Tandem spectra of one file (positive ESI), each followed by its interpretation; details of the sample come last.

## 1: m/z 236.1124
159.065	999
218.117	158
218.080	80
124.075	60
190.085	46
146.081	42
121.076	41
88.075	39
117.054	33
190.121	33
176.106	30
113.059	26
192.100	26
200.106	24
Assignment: Likely triacetin, CC(=O)OCC(COC(C)=O)OC(C)=O (C9H14O6, [M+NH4]+). Estimated probability 0.80. RT = 1.6 min.
Chance of each structure for C9H14O6 [M+NH4]+: 80% triacetin, CC(=O)OCC(COC(C)=O)OC(C)=O | 4% 1,1-diacetyloxypropan-2-yl acetate, CC(=O)OC(C)C(OC(C)=O)OC(C)=O | 16% none of these
Assigned peaks: 159.065 C7H11O4+ (C2H7NO2 lost)

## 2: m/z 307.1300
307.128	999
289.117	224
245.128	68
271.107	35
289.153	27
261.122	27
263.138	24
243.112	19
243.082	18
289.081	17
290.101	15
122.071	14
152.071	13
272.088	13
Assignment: Fragments with one fitting formula: 152.071 C8H10NO2+, 122.071 C6H8N3+. RT = 1.6 min

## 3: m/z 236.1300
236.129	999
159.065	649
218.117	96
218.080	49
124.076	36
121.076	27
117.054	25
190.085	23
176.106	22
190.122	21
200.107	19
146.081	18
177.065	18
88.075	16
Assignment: Unknown. RT = 1.6 min

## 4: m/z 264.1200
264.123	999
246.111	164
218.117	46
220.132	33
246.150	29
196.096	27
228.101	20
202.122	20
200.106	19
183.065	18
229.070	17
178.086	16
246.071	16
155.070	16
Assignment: Likely formula C14H17NO4 ([M+H]+, ion C14H18NO4+). RT = 1.7 min

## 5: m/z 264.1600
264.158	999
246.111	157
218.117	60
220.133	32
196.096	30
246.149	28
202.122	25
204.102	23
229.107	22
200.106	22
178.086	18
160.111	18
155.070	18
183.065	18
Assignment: Tentative composition C15H22NO3+. RT = 1.7 min

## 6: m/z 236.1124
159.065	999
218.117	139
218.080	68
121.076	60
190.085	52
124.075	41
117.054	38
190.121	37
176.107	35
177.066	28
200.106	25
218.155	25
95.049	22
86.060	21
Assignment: Likely triacetin, CC(=O)OCC(COC(C)=O)OC(C)=O (C9H14O6, [M+NH4]+). Estimated probability 0.80. RT = 1.7 min.
Chance of each structure for C9H14O6 [M+NH4]+: 80% triacetin, CC(=O)OCC(COC(C)=O)OC(C)=O | 4% 1,1-diacetyloxypropan-2-yl acetate, CC(=O)OC(C)C(OC(C)=O)OC(C)=O | 16% none of these
Assigned peaks: 159.065 C7H11O4+ (C2H7NO2 lost)

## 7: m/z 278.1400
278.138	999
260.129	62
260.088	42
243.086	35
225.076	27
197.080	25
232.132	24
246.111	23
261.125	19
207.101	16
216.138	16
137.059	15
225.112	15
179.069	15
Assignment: Reads as calcium adduct ion (CaC12H25NO2Na+). Estimated probability 0.52. RT = 1.7 min

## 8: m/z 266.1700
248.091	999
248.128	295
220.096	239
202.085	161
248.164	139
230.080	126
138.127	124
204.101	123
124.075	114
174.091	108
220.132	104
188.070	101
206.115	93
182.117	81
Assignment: Fragments with one fitting formula: 138.127 C9H16N+. RT = 1.7 min

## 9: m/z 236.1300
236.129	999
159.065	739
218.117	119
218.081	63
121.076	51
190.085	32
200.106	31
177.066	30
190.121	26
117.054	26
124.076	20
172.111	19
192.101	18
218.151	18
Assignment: Likely formula C13H17NO3 ([M+H]+, ion C13H18NO3+). RT = 1.7 min

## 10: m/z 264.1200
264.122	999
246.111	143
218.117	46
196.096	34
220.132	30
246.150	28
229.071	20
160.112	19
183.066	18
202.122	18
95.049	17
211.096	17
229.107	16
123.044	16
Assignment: Likely formula C14H17NO4 ([M+H]+, ion C14H18NO4+). Estimated probability 0.71. RT = 1.8 min.
Assigned peaks: 95.049 C6H7O+ | 123.044 C7H7O2+ | 160.112 C11H14N+ | 183.066 C9H11O4+ (C5H7N lost) | 196.096 C10H14NO3+ (C4H4O lost) | 202.122 C13H16NO+ (CH2O3 lost) | 211.096 C11H15O4+ (C3H3N lost) | 218.117 C13H16NO2+ (CH2O2 lost) | 220.132 C13H18NO2+ (CO2 lost) | 246.111 C14H16NO3+ (H2O lost) | 264.122 C14H18NO4+ precursor

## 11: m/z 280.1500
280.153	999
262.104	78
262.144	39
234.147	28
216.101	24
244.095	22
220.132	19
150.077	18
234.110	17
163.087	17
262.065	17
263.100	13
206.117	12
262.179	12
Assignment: Fragments with one fitting formula: 150.077 C6H8N5+. RT = 1.8 min

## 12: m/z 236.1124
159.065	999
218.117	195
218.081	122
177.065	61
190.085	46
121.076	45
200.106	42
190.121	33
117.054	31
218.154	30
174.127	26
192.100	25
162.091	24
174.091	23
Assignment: Likely triacetin, CC(=O)OCC(COC(C)=O)OC(C)=O (C9H14O6, [M+NH4]+). Estimated probability 0.80. RT = 1.8 min.
Chance of each structure for C9H14O6 [M+NH4]+: 80% triacetin, CC(=O)OCC(COC(C)=O)OC(C)=O | 4% 1,1-diacetyloxypropan-2-yl acetate, CC(=O)OC(C)C(OC(C)=O)OC(C)=O | 16% none of these
Assigned peaks: 159.065 C7H11O4+ (C2H7NO2 lost)

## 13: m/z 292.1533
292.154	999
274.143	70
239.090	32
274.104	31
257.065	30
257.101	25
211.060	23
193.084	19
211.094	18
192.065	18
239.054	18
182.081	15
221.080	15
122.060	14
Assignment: Tentative composition C16H22NO4+. Estimated probability 0.81. RT = 1.8 min.
Assigned peaks: 122.060 C7H8NO+ | 182.081 C9H12NO3+ | 192.065 C10H10NO3+ | 193.084 C11H13O3+ (C5H9NO lost) | 221.080 C12H13O4+ (C4H9N lost) | 274.143 C16H20NO3+ (H2O lost) | 292.154 C16H22NO4+ precursor

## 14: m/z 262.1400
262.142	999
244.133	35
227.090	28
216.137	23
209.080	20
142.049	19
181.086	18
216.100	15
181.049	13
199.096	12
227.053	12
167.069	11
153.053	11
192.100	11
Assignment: Tentative composition C13H21NNaO3+. This ion alone may not settle the call. RT = 1.8 min

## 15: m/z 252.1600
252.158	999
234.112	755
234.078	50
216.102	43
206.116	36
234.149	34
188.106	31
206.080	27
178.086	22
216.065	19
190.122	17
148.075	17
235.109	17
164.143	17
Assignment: Tentative composition C14H22NO3+. RT = 1.8 min

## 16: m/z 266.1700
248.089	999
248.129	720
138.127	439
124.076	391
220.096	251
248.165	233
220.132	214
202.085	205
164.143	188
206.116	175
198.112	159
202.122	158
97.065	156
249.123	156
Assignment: Fragments with one fitting formula: 164.143 C11H18N+, 138.127 C9H16N+. RT = 1.8 min

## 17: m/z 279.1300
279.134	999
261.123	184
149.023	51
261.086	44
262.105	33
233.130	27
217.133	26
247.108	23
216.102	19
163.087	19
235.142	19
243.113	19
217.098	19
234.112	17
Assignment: No confident match or formula. RT = 1.8 min

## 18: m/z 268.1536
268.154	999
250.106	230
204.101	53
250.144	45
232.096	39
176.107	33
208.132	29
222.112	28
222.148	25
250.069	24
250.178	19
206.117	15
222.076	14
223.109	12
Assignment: Composition C14H22NO4+; not identified further. RT = 1.9 min

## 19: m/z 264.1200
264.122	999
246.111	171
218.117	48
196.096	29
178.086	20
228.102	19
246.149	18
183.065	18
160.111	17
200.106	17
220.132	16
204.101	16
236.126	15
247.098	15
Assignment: Likely formula C14H17NO4 ([M+H]+, ion C14H18NO4+). Estimated probability 0.71. RT = 1.9 min.
Assigned peaks: 160.111 C11H14N+ | 178.086 C10H12NO2+ (C4H6O2 lost) | 183.065 C9H11O4+ (C5H7N lost) | 196.096 C10H14NO3+ (C4H4O lost) | 200.106 C13H14NO+ (CH2O2 + H2O lost) | 204.101 C12H14NO2+ (C2H4O2 lost) | 218.117 C13H16NO2+ (CH2O2 lost) | 220.132 C13H18NO2+ (CO2 lost) | 228.102 C14H14NO2+ (2 H2O lost) | 246.111 C14H16NO3+ (H2O lost) | 264.122 C14H18NO4+ precursor

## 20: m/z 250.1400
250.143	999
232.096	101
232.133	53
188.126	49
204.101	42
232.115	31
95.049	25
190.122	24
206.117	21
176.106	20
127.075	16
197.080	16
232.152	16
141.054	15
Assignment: Fragments with one fitting formula: 141.054 C7H9O3+, 127.075 C7H11O2+, 95.049 C6H7O+. RT = 1.9 min

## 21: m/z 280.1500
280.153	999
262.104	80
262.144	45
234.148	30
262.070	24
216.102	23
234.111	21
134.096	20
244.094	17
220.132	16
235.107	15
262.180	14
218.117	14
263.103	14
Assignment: No annotation. RT = 1.9 min

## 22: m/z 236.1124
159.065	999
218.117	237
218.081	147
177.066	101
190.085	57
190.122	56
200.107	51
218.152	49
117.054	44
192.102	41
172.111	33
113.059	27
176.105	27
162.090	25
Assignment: Likely triacetin, CC(=O)OCC(COC(C)=O)OC(C)=O (C9H14O6, [M+NH4]+). Estimated probability 0.79. RT = 1.9 min.
Chance of each structure for C9H14O6 [M+NH4]+: 79% triacetin, CC(=O)OCC(COC(C)=O)OC(C)=O | 4% 1,1-diacetyloxypropan-2-yl acetate, CC(=O)OC(C)C(OC(C)=O)OC(C)=O | 17% none of these
Assigned peaks: 117.054 C5H9O3+ | 159.065 C7H11O4+ (C2H7NO2 lost)

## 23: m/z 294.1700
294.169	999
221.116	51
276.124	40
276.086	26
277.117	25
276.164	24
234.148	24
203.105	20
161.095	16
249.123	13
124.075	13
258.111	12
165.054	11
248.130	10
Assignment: Tentative composition C16H24NO4+. Estimated probability 0.89. RT = 1.9 min.
Assigned peaks: 124.075 C7H10NO+ | 161.095 C11H13O+ | 165.054 C9H9O3+ | 221.116 C13H17O3+ (C3H7NO lost) | 234.148 C14H20NO2+ (C2H4O2 lost) | 294.169 C16H24NO4+ precursor

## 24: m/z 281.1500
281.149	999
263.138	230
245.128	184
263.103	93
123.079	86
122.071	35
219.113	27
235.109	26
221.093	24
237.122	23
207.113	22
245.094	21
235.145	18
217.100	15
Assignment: Tentative composition C14H21N2O4+. This scan alone may not settle the call. Estimated probability 0.57. RT = 1.9 min.
Assigned peaks: 207.113 C11H15N2O2+ (C3H6O2 lost) | 219.113 C12H15N2O2+ (C2H6O2 lost) | 237.122 C12H17N2O3+ (C2H4O lost) | 245.128 C14H17N2O2+ (2 H2O lost) | 263.138 C14H19N2O3+ (H2O lost) | 281.149 C14H21N2O4+ precursor

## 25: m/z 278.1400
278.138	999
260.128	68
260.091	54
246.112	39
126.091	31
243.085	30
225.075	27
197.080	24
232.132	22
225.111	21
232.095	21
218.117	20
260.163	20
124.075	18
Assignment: Fragments with one fitting formula: 126.091 C7H12NO+, 124.075 C7H10NO+. RT = 1.9 min

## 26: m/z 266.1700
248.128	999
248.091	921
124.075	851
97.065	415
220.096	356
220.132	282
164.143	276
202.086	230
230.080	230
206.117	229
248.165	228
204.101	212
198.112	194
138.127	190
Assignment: Fragments with one fitting formula: 164.143 C11H18N+, 138.127 C9H16N+. RT = 1.9 min

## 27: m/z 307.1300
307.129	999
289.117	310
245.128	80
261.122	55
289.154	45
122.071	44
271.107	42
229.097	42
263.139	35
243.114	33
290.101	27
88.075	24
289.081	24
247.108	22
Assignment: Precursor loses CH2O2 + H2O to 243.114. Fragments with one fitting formula: 122.071 C6H8N3+, 88.075 C4H10NO+. RT = 1.9 min

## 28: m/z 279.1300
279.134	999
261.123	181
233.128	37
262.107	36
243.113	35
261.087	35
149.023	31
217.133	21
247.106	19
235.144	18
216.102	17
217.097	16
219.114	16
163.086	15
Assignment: Unknown. RT = 1.9 min

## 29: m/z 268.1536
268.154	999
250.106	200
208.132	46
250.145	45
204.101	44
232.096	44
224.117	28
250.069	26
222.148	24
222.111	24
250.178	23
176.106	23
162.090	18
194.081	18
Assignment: Composition C14H22NO4+; not identified further. RT = 2.0 min
